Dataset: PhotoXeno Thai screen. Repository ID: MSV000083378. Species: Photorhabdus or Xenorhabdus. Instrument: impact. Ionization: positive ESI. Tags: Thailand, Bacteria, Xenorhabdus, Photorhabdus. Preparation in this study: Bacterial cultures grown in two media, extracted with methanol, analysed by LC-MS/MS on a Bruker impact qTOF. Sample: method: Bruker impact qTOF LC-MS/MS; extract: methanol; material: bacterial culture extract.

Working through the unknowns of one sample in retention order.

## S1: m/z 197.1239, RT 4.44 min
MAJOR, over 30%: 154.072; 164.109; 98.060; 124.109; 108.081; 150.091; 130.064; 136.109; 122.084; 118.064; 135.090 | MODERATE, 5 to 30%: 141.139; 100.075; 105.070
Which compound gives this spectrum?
Fragments with one fitting formula: 141.139 C8H17N2+.

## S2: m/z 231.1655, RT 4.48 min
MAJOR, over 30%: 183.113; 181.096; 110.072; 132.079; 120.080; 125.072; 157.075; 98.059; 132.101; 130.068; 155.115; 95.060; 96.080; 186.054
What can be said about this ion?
Not annotated.

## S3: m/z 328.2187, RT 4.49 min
MAJOR, over 30%: 183.149 [C10H19N2O+]; 116.070 [C5H10NO2+] | MODERATE, 5 to 30%: 120.080 [C8H10N+]; 211.144 [C11H19N2O2+]; 229.154 [C11H21N2O3+ (loss of C5H9NO)]; 184.151; 110.070 [C5H8N3+]; 130.064 [C9H8N+]; 126.127 [C8H16N+]; 128.107 [C7H14NO+]; 183.092; 114.090 [C6H12NO+]; 159.091 [C10H11N2+]; 129.102
Identity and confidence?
C16H30N3O4+; most likely C16H29N3O4 as [M+H]+. No structure assigned.

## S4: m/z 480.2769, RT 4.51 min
MAJOR, over 30%: 155.081 [C7H11N2O2+]; 337.223; 183.149 [C10H19N2O+]; 365.218 [C18H29N4O4+]; 252.134 | MODERATE, 5 to 30%: 480.282 [precursor]; 127.086 [C6H11N2O+]; 116.070 [C5H10NO2+]; 240.171; 268.166; 211.145; 110.070 [C5H8N3+]; 338.227; 366.221
What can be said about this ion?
Tentatively CCC(C)C(NC(=O)C1CCCN1C(=O)CNC(=O)C1CCCN1)C(=O)N1CCCC1C(=O)O or a related isomer (C23H37N5O6, [M+H]+). Class: Polypeptides.
Possible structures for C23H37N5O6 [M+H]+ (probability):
- CCC(C)C(NC(=O)C1CCCN1C(=O)CNC(=O)C1CCCN1)C(=O)N1CCCC1C(=O)O: 0.55
- CC(C)CC(NC(=O)C1CCCN1C(=O)CNC(=O)C1CCCN1)C(=O)N1CCCC1C(=O)O (in silico): 0.03
- not listed: 0.42

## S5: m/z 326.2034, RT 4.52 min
MAJOR, over 30%: 183.149 [C10H19N2O+]; 116.069 [C5H10NO2+] | MODERATE, 5 to 30%: 120.081 [C8H10N+]; 211.144 [C11H19N2O2+]; 184.153; 229.156; 324.229; 129.102; 110.070 [C5H8N3+]; 183.094; 159.092 [C10H11N2+]; 137.071 [C7H9N2O+]; 323.196; 134.071 [C7H8N3+]
What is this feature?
C16H28N3O4+; most likely C16H27N3O4 as [M+H]+. No structure assigned.

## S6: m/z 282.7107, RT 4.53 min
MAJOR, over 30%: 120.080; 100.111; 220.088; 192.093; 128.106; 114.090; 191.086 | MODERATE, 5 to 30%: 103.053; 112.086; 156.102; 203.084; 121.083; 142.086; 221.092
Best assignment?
Not annotated.

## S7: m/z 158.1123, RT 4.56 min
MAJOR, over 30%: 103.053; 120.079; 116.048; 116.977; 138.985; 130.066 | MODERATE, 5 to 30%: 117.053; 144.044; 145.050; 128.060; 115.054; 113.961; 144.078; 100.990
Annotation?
Not annotated.

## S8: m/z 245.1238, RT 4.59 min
MAJOR, over 30%: 154.073; 120.080 [C8H10N+] | MODERATE, 5 to 30%: 103.053 [C8H7+]; 153.065 [C7H9N2O2+ (loss of C7H8)]; 98.059 [C5H8NO+]; 172.112 [C12H14N+ (loss of C2H3NO2)]; 121.083; 217.133 [C13H17N2O+ (loss of CO)]; 155.076; 112.026 | MINOR, up to 5%: 148.075 [C9H10NO+ (loss of C5H7NO)]; 125.070 [C6H9N2O+]; 126.078; 105.068 [C8H9+]
What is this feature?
[M+H]+ of C14H16N2O2; probably cyclo(L-Phe-D-Pro), O=C1NC(Cc2ccccc2)C(=O)N2CCCC12 or a near isomer. Class: Carboxylic acids and derivatives.
Possible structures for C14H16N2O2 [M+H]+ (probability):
- cyclo(L-Phe-D-Pro), O=C1NC(Cc2ccccc2)C(=O)N2CCCC12: 0.84
- not listed: 0.16

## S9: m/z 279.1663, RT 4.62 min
MAJOR, over 30%: 120.080 [C8H10N+]; 220.088; 192.093 | MODERATE, 5 to 30%: 191.085; 114.090 [C6H12NO+]; 103.053 [C8H7+]; 100.111 [C6H14N+]; 128.106 [C7H14NO+]; 202.078; 203.086; 151.086 [C8H11N2O+]; 121.082; 166.087 [C9H12NO2+]; 193.096
Which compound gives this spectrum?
C15H23N2O3+; most likely C15H22N2O3 as [M+H]+. No structure assigned. A better scan would help confirm this.

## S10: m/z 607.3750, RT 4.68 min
MAJOR, over 30%: 213.123 [C10H17N2O3+]; 296.197; 197.128 [C10H17N2O2+]; 395.265 | MODERATE, 5 to 30%: 169.134 [C9H17N2O+]; 607.381 [precursor]; 214.126; 297.200; 367.270; 116.070 [C5H10NO2+]; 229.097 [C13H13N2O2+]; 396.269; 245.129; 217.133 [C13H17N2O+]
Identity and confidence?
Tentatively CC(C)C(NC(=O)C1CCCN1)C(=O)NC(C(=O)NC(C(=O)N1CCCC1C(=O)N1CCCC1C(=O)O)C(C)C)C(C)C or a related isomer (C30H50N6O7, [M+H]+). Class: Polypeptides.
Possible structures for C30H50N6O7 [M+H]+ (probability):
- CC(C)C(NC(=O)C1CCCN1)C(=O)NC(C(=O)NC(C(=O)N1CCCC1C(=O)N1CCCC1C(=O)O)C(C)C)C(C)C: 0.64
- CC(C)C(N)C(=O)N1CCCC1C(=O)NC(C(=O)NC(C(=O)N1CCCC1C(=O)N1CCCC1C(=O)O)C(C)C)C(C)C (in silico): 0.04
- not listed: 0.32

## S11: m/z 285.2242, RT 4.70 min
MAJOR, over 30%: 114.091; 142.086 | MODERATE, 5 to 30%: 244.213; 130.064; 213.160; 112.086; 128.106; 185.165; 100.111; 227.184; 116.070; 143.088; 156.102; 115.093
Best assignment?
Fragments with one fitting formula: 100.111 C6H14N+.

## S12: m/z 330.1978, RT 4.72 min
MAJOR, over 30%: 173.129 [C8H17N2O2+]; 128.107 [C7H14NO+]; 116.070 [C5H10NO2+]; 136.076 [C8H10NO+] | MODERATE, 5 to 30%: 298.150; 169.133 [C9H17N2O+]; 132.081 [C9H10N+]; 216.123 [C10H18NO4+]; 118.086 [C5H12NO2+]; 98.096 [C6H12N+]; 129.102; 126.126 [C8H16N+]; 112.112 [C7H14N+]; 118.064 [C8H8N+]
Which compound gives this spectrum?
Ion formula probably C15H28N3O5+. A better scan would help confirm this.

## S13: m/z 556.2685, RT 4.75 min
MAJOR, over 30%: 556.274 [precursor] | MODERATE, 5 to 30%: 459.222; 116.070 [C5H10NO2+]; 213.123; 362.169; 460.224 | MINOR, up to 5%: 235.105; 316.162; 102.053 [C4H8NO2+]; 229.154; 215.139; 214.126; 217.134 [C13H17N2O+]; 120.080 [C8H10N+]
Best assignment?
C26H39N5NaO7+; most likely C26H39N5O7 as [M+Na]+. No structure assigned.

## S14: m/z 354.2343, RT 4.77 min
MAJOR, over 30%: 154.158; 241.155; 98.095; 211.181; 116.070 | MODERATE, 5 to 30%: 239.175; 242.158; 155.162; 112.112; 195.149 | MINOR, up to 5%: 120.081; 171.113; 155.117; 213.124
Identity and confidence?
Fragments with one fitting formula: 154.158 C10H20N+, 116.070 C5H10NO2+, 112.112 C7H14N+, 98.095 C6H12N+.

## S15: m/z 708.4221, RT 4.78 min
MAJOR, over 30%: 213.123 [C10H17N2O3+]; 496.312; 397.245; 298.176 | MODERATE, 5 to 30%: 312.192; 427.257; 197.129 [C10H17N2O2+]; 497.315; 708.427 [precursor]; 116.070 [C5H10NO2+]; 398.249; 199.108 [C9H15N2O3+]; 217.118; 296.196
Best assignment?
[M+H]+ of C34H57N7O9; probably CC(C)C(NC(=O)C(NC(=O)C1CCCN1C(=O)C(N)C(C)O)C(C)C)C(=O)NC(C(=O)N1CCCC1C(=O)N1CCCC1C(=O)O)C(C)C or a near isomer. Class: Polypeptides.
Possible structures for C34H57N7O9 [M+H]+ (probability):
- CC(C)C(NC(=O)C(NC(=O)C1CCCN1C(=O)C(N)C(C)O)C(C)C)C(=O)NC(C(=O)N1CCCC1C(=O)N1CCCC1C(=O)O)C(C)C: 0.77
- not listed: 0.23

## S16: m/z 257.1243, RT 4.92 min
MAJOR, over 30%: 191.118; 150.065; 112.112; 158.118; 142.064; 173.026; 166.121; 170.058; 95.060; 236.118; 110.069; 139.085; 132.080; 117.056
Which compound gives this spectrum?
Fragments with one fitting formula: 158.118 C8H16NO2+, 112.112 C7H14N+.

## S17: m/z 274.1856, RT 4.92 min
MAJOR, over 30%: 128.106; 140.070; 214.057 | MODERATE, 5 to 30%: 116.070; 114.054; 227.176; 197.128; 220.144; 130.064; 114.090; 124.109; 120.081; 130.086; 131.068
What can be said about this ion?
Fragments with one fitting formula: 116.070 C5H10NO2+.

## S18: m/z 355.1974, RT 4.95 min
MAJOR, over 30%: 181.101 [C14H13+]; 103.053 [C8H7+]; 130.086 [C6H12NO2+]; 131.048 [C9H7O+]; 154.159 [C10H20N+]; 166.077; 116.070 [C5H10NO2+] | MODERATE, 5 to 30%: 355.202 [precursor]; 209.096 [C15H13O+]; 98.095 [C6H12N+]; 165.069 [C13H9+]; 167.083; 241.154 [C12H21N2O3+]; 201.124
What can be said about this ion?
Ion formula probably C21H27N2O3+.

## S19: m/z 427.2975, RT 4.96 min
MAJOR, over 30%: 427.303 [precursor]; 116.070 [C5H10NO2+]; 211.145; 99.091 [C5H11N2+]; 409.293 [C20H37N6O3+ (loss of H2O)]; 169.097 [C8H13N2O2+]; 183.149 [C10H19N2O+]; 128.107 [C7H14NO+]; 213.123 [C10H17N2O3+]; 120.080 [C8H10N+]; 100.075 [C5H10NO+]; 141.103 [C7H13N2O+] | MODERATE, 5 to 30%: 142.097 [C6H12N3O+]; 367.271 [C19H35N4O3+ (loss of CH4N2O)]
What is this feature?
C20H39N6O4+; most likely C20H38N6O4 as [M+H]+. No structure assigned.
Possible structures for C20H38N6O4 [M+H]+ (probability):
- leupeptin, CC(=O)NC(CC(C)C)C(=O)NC(CC(C)C)C(=O)NC(C=O)CCCNC(=N)N: 0.15
- CCC(C)C(NC(=O)C(CC(C)C)NC(C)=O)C(=O)NC1CCCN(C(=N)N)C1O: 0.03
- not listed: 0.82

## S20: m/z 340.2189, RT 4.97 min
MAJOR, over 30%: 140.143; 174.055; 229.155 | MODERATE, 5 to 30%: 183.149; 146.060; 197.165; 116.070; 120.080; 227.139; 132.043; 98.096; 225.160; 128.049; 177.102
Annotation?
Fragments with one fitting formula: 140.143 C9H18N+, 116.070 C5H10NO2+, 98.096 C6H12N+.

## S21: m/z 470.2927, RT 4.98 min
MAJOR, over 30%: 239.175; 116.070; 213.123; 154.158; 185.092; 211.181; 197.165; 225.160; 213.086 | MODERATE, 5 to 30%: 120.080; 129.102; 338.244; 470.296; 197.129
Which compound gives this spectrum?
Fragments with one fitting formula: 154.158 C10H20N+, 116.070 C5H10NO2+.

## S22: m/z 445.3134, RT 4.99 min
MAJOR, over 30%: 427.302 [C20H39N6O4+ (loss of H2O)]; 409.292 [C20H37N6O3+ (loss of 2 H2O)]; 99.091 [C5H11N2+] | MODERATE, 5 to 30%: 128.106 [C7H14NO+]; 428.305; 100.075 [C5H10NO+]; 116.070 [C5H10NO2+]; 367.272 [C19H35N4O3+ (loss of CH6N2O2)]; 142.097 [C6H12N3O+]; 442.312; 445.313 [precursor]; 212.176; 141.113 [C6H13N4+]; 195.149 [C11H19N2O+]
Identity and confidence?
Ion formula probably C20H41N6O5+. This ion alone may not settle the call.

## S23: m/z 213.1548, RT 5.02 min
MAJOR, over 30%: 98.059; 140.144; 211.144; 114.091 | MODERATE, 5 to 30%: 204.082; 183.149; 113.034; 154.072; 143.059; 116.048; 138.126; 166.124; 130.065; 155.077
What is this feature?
Fragments with one fitting formula: 140.144 C9H18N+.

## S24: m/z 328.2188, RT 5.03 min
MAJOR, over 30%: 116.070 [C5H10NO2+]; 185.165 [C10H21N2O+] | MODERATE, 5 to 30%: 114.090 [C6H12NO+]; 213.160 [C11H21N2O2+]; 117.072; 142.086 [C7H12NO2+]; 229.155 [C11H21N2O3+ (loss of C5H9NO)] | MINOR, up to 5%: 186.168
What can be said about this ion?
Tentatively Ile-Val-Pro, CCC(C)C(N)C(=O)NC(C(=O)N1CCCC1C(=O)O)C(C)C or a related isomer (C16H29N3O4, [M+H]+). Class: Carboxylic acids and derivatives.
Possible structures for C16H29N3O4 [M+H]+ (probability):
- Val-Leu-Pro, CC(C)CC(NC(=O)C(N)C(C)C)C(=O)N1CCCC1C(=O)O: 0.29
- Val-Ile-Pro, CCC(C)C(NC(=O)C(N)C(C)C)C(=O)N1CCCC1C(=O)O: 0.14
- Ile-Val-Pro, CCC(C)C(N)C(=O)NC(C(=O)N1CCCC1C(=O)O)C(C)C: 0.06
- Leu-Val-Pro, CC(C)CC(N)C(=O)NC(C(=O)N1CCCC1C(=O)O)C(C)C: 0.05
- not listed: 0.46

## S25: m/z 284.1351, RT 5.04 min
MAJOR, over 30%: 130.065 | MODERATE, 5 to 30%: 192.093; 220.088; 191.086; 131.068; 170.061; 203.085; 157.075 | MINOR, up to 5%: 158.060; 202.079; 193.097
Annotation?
Probably not a sample metabolite as such: calcium adduct ion, CaC10H25N2O3Na+.

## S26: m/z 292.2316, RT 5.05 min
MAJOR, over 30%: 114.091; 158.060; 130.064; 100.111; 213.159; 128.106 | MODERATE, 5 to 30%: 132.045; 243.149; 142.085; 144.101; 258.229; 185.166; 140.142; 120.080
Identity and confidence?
Fragments with one fitting formula: 140.142 C9H18N+, 100.111 C6H14N+.

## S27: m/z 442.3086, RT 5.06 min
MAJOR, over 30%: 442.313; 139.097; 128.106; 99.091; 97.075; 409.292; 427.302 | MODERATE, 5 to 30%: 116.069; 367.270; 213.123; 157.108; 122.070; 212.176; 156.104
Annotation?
Fragments with one fitting formula: 116.069 C5H10NO2+, 99.091 C5H11N2+.

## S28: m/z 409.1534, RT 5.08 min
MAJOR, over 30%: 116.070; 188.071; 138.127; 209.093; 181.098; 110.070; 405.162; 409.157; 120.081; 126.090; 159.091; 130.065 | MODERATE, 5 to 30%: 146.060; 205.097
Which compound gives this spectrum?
Fragments with one fitting formula: 116.070 C5H10NO2+.

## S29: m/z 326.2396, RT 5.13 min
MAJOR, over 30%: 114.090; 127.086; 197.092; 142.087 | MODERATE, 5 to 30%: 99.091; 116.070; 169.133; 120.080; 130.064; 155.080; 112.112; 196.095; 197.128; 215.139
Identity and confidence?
Fragments with one fitting formula: 116.070 C5H10NO2+, 112.112 C7H14N+, 99.091 C5H11N2+. Tentative formulas, best first: C17H32N3O3+ 0.12.
